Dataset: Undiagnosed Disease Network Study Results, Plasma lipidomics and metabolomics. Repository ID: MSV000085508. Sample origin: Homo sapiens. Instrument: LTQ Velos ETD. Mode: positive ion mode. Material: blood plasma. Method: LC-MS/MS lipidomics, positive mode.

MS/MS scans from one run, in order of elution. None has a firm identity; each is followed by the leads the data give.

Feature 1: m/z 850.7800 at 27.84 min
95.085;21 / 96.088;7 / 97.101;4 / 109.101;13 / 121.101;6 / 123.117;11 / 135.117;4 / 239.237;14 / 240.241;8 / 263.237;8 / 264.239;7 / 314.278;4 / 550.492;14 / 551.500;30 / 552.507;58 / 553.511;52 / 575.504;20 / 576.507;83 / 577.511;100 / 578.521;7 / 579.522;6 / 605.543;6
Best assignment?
Best ion formula, uncertain: C53H102NO6+. What was isolated is the M+2 isotope of that ion.

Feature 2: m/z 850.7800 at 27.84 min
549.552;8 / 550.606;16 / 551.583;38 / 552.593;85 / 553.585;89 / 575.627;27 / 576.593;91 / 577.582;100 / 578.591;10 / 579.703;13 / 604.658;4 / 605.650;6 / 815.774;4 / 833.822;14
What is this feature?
Best ion formula, uncertain: C53H102NO6+. What was isolated is the M+2 isotope of that ion.

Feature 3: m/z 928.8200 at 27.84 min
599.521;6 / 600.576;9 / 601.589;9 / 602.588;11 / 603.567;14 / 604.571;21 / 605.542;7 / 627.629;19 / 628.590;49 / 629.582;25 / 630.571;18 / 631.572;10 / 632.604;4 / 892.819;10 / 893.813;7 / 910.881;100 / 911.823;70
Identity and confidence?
Best ion formula, uncertain: C59H108NO6+. What was isolated is the M+2 isotope of that ion.

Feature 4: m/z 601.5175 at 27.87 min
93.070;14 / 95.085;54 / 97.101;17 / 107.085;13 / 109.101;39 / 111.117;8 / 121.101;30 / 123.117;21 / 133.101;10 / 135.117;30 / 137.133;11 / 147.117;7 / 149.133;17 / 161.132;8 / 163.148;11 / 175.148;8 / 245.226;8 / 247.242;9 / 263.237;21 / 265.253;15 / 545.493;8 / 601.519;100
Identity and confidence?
Best ion formula, uncertain: C39H69O4+. Estimated probability 0.85.
Fragment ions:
- m/z 93.070 C7H9+
- m/z 95.085 C7H11+
- m/z 97.101 C7H13+
- m/z 107.085 C8H11+
- m/z 109.101 C8H13+
- m/z 111.117 C8H15+
- m/z 121.101 C9H13+
- m/z 123.117 C9H15+
- m/z 133.101 C10H13+
- m/z 135.117 C10H15+
- m/z 137.133 C10H17+
- m/z 147.117 C11H15+
- m/z 149.133 C11H17+
- m/z 161.132 C12H17+
- m/z 163.148 C12H19+
- m/z 175.148 C13H19+
- m/z 245.226 C18H29+
- m/z 247.242 C18H31+
- m/z 263.237 C18H31O+
- m/z 265.253 C18H33O+
- m/z 545.493 C36H65O3+ (C3H4O lost)
- m/z 601.519 C39H69O4+ precursor

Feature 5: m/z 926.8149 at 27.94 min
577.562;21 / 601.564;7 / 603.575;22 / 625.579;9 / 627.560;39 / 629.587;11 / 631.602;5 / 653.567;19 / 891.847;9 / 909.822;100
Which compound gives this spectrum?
Best ion formula, uncertain: C59H108NO6+.

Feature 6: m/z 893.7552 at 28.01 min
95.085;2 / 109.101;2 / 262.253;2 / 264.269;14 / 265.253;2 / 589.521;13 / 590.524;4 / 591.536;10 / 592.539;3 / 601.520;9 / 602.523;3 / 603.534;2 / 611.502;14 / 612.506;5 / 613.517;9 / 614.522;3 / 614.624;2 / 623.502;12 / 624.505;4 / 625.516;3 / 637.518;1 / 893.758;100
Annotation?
Composition C56H102NaO6+; not identified further. Likely class: Glycerolipids. Estimated probability 0.96.
Fragment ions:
- m/z 95.085 C7H11+
- m/z 109.101 C8H13+
- m/z 265.253 C18H33O+
- m/z 589.521 C38H69O4+
- m/z 591.536 C38H71O4+
- m/z 601.520 C39H69O4+
- m/z 623.502 C39H68NaO4+
- m/z 637.518 C40H70NaO4+
- m/z 893.758 C56H102NaO6+ precursor

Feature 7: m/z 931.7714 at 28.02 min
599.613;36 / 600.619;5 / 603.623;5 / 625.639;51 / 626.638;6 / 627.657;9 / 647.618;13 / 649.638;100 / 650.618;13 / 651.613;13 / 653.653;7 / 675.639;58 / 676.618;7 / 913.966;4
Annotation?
Composition C59H104NaO6+; not identified further. This scan alone may not settle the call.

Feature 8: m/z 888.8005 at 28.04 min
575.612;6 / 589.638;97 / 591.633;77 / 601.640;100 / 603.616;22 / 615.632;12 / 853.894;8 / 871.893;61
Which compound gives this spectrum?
Best ion formula, uncertain: C56H106NO6+.

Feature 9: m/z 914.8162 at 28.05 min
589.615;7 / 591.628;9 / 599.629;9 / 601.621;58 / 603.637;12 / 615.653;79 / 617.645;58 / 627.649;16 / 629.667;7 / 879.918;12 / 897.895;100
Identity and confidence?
Best ion formula, uncertain: C58H108NO6+.

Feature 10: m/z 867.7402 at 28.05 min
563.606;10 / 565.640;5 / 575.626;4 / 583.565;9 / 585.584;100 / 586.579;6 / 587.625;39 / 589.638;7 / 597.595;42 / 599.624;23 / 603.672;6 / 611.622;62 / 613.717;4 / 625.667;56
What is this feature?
Composition C54H100NaO6+; not identified further. This scan alone may not settle the call.

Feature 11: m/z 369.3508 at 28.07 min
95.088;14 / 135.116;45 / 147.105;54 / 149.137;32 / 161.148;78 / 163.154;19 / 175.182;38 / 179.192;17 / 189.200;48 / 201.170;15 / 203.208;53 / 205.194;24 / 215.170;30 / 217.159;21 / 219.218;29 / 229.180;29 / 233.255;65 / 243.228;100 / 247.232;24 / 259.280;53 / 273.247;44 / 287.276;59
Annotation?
Best ion formula, uncertain: C27H45+. This scan alone may not settle the call. Much of the strong signal is not assigned to this ion.

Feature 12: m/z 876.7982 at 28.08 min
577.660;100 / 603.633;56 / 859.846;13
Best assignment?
Best ion formula, uncertain: C55H106NO6+. This scan alone may not settle the call.

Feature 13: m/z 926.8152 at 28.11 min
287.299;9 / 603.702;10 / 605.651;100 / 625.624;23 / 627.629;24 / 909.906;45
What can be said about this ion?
Best ion formula, uncertain: C59H108NO6+.

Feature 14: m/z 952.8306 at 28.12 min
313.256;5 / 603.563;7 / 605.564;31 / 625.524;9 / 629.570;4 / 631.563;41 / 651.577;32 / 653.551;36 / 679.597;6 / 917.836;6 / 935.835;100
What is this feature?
Composition C61H110NO6+; not identified further. This scan alone may not settle the call.

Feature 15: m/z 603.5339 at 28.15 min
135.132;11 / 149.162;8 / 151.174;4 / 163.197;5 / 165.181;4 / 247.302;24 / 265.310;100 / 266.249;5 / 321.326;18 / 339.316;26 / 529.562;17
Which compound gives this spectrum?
Composition C39H71O4+; not identified further. This scan alone may not settle the call. Much of the strong signal is not assigned to this ion.

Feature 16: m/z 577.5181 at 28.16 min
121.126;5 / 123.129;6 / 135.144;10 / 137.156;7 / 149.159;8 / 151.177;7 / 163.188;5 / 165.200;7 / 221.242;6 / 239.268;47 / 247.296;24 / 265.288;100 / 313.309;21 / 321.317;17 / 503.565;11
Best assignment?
Best ion formula, uncertain: C37H69O4+. Estimated probability 0.55.
Fragment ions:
- m/z 265.288 C19H37+
- m/z 313.309 C20H41O2+

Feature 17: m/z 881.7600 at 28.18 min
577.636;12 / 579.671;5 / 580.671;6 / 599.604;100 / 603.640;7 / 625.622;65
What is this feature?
Composition C55H102NaO6+; not identified further. This scan alone may not settle the call.

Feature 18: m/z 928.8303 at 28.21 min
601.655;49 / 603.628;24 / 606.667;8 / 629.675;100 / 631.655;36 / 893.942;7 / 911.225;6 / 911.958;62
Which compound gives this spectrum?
Composition C59H110NO6+; not identified further. This scan alone may not settle the call.

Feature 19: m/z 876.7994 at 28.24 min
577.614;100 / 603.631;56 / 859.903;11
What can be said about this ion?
Best ion formula, uncertain: C55H106NO6+. This scan alone may not settle the call. Estimated probability 0.78.

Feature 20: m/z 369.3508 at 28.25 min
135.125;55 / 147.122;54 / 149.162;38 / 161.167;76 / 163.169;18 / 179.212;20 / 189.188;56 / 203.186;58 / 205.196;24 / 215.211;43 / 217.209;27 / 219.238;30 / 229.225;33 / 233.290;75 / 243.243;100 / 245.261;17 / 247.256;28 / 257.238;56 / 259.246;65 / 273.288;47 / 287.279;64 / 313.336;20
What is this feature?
Composition C27H45+; not identified further. This scan alone may not settle the call. Much of the strong signal is not assigned to this ion.

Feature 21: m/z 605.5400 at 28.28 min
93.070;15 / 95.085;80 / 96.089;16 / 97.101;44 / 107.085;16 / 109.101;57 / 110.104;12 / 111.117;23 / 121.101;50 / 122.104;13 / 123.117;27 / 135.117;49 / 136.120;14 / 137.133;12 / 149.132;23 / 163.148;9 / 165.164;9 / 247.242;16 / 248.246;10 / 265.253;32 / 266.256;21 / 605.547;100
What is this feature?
Small ions: 165.164 C12H21+, 163.148 C12H19+, 149.132 C11H17+, 137.133 C10H17+, 135.117 C10H15+, 123.117 C9H15+, 121.101 C9H13+, 111.117 C8H15+, 109.101 C8H13+, 107.085 C8H11+, 97.101 C7H13+, 95.085 C7H11+, 93.070 C7H9+. Ranked ion formulas (unconfirmed): C41H69N2O+, score 0.23.

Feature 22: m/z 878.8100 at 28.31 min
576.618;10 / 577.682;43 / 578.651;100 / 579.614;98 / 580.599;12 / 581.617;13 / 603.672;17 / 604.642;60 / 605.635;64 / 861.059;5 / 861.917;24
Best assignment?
Best ion formula, uncertain: C55H106NO6+. What was isolated is the M+2 isotope of that ion.
